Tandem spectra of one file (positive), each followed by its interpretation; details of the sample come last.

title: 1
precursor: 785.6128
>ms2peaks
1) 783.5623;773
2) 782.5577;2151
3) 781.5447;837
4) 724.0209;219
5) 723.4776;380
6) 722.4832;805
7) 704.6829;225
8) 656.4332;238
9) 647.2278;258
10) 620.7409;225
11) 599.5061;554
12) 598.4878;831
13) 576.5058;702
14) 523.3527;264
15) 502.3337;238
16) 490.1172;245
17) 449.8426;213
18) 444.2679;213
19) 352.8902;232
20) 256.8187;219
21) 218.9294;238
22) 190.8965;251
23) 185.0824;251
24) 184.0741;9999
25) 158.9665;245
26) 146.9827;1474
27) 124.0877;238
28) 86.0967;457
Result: A weak lead: PC O-36:4, C44H82NO7P, [M+NH4]+. (p = 0.58). RT 411 s.
Peak assignments: 598.4878 C31H69NO7P+ | 146.9827 C4H4O4P+ | 86.0967 C5H12N+

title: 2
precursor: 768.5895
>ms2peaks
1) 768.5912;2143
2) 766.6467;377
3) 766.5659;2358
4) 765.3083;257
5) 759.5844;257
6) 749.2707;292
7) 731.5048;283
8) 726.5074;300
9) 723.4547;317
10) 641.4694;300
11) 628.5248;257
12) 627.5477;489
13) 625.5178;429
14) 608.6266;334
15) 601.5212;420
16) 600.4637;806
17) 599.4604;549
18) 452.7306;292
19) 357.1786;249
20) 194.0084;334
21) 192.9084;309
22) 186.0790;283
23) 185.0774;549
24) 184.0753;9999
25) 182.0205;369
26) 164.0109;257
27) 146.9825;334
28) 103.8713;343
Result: Tentative composition C44H83NO7P+. Likely class: Glycerophospholipids. (p = 0.89). RT 365 s.
Peak assignments: 768.5912 precursor | 627.5477 C38H76O4P+ | 601.5212 C39H69O4+

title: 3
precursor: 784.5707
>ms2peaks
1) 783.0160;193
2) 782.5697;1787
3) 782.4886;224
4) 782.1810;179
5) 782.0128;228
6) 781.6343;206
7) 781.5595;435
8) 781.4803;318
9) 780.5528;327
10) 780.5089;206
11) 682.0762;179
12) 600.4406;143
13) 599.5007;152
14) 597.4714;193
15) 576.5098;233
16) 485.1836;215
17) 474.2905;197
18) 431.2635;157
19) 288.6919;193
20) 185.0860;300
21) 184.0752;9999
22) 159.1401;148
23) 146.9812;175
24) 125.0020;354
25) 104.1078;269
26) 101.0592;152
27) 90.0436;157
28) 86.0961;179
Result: Tentatively arachidonoyl monothiophosphatidylcholine, CCCCCC=CCC=CCC=CCC=CCCCC(=O)SC(COCCCCCCCCCCCCCCCC)COP(=O)(O)OCC[N+](C)(C)C or a related isomer (C44H83NO6PS, [M]+). (p = 0.52). RT 295 s.
Chance of each structure for C44H83NO6PS [M]+: arachidonoyl monothiophosphatidylcholine, CCCCCC=CCC=CCC=CCC=CCCCC(=O)SC(COCCCCCCCCCCCCCCCC)COP(=O)(O)OCC[N+](C)(C)C, p=52% | not listed, p=48%

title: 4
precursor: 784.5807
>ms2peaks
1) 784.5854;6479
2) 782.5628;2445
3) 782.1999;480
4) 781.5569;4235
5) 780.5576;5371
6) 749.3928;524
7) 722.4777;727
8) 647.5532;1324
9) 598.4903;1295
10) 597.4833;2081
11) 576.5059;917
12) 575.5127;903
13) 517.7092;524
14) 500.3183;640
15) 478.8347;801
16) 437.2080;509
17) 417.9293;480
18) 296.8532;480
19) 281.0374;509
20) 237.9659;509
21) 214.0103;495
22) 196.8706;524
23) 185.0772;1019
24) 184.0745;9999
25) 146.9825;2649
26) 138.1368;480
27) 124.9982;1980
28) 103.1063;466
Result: Ion C44H83NO8P+, likely [M+H]+ of C44H82NO8P; structure open. (p = 0.75). RT 441 s.
Peak assignments: 784.5854 precursor | 598.4903 C35H69NO4P+ | 597.4833 C32H70O7P+ | 576.5059 C33H71NO4P+ | 214.0103 C4H9NO7P+ | 146.9825 C4H4O4P+ | 124.9982 C2H6O4P+

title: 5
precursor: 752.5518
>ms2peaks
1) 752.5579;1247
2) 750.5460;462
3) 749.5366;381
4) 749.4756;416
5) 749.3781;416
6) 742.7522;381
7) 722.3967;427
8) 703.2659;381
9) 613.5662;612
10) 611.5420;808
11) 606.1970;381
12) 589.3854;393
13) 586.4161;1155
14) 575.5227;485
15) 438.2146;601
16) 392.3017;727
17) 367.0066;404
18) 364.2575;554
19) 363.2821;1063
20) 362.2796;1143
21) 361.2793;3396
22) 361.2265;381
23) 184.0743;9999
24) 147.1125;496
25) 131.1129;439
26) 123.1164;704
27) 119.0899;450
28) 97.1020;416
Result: Tentative composition C43H79NO7P+. This scan alone may not settle the call. (p = 0.69). RT 337 s.
Peak assignments: 752.5579 precursor | 611.5420 C41H71O3+ | 364.2575 C18H39NO4P+ | 362.2796 C19H41NO3P+ | 123.1164 C9H15+ | 97.1020 C7H13+

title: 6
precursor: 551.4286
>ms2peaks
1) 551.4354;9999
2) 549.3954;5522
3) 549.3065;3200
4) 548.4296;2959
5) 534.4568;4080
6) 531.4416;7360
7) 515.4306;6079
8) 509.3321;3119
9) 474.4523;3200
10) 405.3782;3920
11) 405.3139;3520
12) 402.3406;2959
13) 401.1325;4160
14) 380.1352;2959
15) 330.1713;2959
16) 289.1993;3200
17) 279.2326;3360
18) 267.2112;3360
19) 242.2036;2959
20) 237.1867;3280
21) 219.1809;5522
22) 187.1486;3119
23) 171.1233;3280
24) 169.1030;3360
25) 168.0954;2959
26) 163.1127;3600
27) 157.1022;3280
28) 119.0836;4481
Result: Tentative composition C40H55O+. This scan alone may not settle the call. RT 351 s.

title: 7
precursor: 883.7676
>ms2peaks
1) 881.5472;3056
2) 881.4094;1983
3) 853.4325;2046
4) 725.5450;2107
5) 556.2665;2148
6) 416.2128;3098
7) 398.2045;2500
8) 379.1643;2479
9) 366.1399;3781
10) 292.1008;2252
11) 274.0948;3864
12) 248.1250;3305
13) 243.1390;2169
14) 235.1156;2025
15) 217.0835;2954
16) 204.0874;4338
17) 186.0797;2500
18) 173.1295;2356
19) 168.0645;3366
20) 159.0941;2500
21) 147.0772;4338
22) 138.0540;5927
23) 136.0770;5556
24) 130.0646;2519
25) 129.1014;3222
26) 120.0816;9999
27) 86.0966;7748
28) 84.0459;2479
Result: Fragments with one fitting formula: 86.0966 C5H12N+, 84.0459 C4H6NO+. RT 215 s.

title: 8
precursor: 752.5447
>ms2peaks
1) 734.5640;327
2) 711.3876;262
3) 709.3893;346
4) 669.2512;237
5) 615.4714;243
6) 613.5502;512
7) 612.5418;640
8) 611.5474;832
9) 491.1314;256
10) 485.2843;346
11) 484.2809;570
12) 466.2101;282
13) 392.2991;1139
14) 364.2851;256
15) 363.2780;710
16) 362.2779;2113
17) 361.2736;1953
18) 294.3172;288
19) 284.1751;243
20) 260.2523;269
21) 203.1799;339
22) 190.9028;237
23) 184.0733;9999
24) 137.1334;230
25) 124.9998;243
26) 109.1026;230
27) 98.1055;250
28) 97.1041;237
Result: Candidate ion formulas, none certain: C39H79NO10P+ (81% of fragment height); C46H74NO7+ (81% of fragment height). RT 364 s.

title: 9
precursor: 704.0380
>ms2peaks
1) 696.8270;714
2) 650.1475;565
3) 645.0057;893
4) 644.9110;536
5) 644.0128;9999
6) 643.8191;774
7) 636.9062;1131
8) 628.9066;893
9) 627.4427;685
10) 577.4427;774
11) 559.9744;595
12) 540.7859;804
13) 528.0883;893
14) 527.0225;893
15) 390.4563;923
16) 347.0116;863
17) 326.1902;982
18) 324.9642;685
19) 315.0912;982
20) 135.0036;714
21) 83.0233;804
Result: Mass differences fit C2H4O2 to 644.0128. Fragments with one fitting formula: 83.0233 C3H3N2O+. RT 44 s.

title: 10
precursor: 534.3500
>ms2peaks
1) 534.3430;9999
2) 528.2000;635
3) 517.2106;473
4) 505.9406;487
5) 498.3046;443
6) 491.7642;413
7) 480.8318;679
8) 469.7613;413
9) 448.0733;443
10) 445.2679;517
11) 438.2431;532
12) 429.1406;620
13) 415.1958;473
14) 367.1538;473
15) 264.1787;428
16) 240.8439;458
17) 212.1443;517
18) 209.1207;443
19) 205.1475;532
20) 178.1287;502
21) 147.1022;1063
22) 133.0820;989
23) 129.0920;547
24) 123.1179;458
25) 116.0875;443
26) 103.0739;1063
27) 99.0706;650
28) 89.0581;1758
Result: Tentative composition C23H52NO12+. RT 247 s.

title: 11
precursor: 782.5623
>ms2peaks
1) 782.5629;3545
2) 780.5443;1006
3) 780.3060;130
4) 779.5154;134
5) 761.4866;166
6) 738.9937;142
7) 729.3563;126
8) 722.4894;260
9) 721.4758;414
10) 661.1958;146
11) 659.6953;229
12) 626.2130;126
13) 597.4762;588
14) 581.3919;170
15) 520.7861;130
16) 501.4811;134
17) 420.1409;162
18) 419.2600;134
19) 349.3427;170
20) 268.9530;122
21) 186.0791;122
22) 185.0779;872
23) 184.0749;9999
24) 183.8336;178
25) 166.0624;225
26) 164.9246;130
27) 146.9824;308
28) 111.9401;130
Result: Tentative composition C44H81NO8P+. Likely class: Glycerophospholipids. (p = 0.70). RT 300 s.

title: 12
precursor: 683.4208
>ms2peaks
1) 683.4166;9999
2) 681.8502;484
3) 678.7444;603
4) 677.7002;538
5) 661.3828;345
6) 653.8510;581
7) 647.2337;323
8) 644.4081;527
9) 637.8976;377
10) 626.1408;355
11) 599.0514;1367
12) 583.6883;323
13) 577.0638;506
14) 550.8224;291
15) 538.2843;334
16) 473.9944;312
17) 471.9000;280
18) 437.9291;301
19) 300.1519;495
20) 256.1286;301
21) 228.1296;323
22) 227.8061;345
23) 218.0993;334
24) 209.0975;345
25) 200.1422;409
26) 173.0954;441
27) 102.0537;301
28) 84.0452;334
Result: Fragments with one fitting formula: 102.0537 C4H8NO2+, 84.0452 C4H6NO+. RT 191 s.

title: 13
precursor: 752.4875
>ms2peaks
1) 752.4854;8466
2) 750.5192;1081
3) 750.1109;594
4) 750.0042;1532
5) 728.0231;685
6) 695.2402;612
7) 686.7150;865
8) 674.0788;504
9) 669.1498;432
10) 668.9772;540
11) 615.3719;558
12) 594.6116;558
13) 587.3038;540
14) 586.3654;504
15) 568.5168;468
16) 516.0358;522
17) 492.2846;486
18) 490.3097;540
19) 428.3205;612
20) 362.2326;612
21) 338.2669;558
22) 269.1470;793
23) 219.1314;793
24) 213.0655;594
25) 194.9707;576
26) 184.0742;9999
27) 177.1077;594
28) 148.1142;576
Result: A weak lead: PS O-35:6, C41H70NO9P, [M+H]+. (p = 0.58). RT 297 s.
Peak assignments: 752.4854 precursor | 615.3719 C32H56O9P+ | 492.2846 C27H43NO5P+ | 362.2326 C21H32NO4+ | 338.2669 C20H36NO3+ | 213.0655 C10H14O3P+ | 194.9707 C4H4O7P+

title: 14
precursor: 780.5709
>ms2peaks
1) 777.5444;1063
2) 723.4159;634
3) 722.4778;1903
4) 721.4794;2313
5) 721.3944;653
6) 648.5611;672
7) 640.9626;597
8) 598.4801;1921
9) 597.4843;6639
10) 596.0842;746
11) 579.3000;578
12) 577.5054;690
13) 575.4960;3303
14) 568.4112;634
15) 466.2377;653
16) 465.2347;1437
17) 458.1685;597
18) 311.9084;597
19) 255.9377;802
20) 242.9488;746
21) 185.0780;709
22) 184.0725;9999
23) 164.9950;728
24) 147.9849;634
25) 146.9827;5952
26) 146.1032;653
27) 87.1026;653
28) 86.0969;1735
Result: Tentative composition C43H84KNO6P+. This ion alone may not settle the call. (p = 0.61). RT 441 s.
Peak assignments: 568.4112 C32H59NO5P+ | 86.0969 C5H12N+

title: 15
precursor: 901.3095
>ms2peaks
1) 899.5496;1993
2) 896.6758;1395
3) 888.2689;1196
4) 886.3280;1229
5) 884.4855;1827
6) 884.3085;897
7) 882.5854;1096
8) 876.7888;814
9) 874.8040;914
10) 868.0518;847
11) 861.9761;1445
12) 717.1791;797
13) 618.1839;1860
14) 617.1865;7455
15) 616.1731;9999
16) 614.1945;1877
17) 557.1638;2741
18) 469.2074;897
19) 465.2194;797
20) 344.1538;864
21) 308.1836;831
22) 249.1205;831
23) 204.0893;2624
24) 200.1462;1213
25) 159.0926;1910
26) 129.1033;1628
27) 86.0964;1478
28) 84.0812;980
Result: Fragments with one fitting formula: 86.0964 C5H12N+, 84.0812 C5H10N+. RT 236 s.

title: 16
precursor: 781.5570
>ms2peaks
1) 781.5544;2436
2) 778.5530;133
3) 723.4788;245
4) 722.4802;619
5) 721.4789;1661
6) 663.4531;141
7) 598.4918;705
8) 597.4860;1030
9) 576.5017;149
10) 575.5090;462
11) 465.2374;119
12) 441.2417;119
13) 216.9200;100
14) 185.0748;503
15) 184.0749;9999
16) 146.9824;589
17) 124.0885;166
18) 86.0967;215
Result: Tentative composition C44H79NO8P+. What was isolated is the M+1 isotope of that ion. (p = 0.55). RT 378 s.

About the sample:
Organism or sample type: Homo sapiens
Instrument: maXis
Preparation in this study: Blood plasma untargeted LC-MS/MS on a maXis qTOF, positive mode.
Material: blood plasma
Treatment: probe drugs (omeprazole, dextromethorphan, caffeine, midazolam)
Method: LC-MS/MS positive mode maXis
Clinical group: before antibiotics
Time: 030 min after dosing
Dataset: INN - Drug Metabolism Blood
